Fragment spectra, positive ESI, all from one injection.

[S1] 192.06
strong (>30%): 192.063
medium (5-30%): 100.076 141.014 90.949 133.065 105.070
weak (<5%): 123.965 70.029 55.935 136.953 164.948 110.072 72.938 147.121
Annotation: Not annotated. RT 43 s.

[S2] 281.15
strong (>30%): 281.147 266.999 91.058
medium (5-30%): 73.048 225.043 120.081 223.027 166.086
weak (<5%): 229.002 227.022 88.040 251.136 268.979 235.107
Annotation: Likely siloxane background ion. RT 70 s.

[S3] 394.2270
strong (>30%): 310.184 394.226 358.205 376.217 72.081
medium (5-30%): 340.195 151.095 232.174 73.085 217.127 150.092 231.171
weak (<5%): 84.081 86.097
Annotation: Not annotated. RT 93 s.

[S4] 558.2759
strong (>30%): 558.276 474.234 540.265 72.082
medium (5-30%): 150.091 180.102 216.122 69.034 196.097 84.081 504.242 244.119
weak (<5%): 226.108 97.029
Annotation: Unknown. RT 109 s.

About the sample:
Organism: Cladosporium cladosporioides
Instrument: Q Exactive Plus
Preparation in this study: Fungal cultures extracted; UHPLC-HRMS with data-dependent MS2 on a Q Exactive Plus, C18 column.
Method: UHPLC-HRMS ddMS2 C18 Q Exactive Plus
Data set: environmental fungi dataset 01
Repository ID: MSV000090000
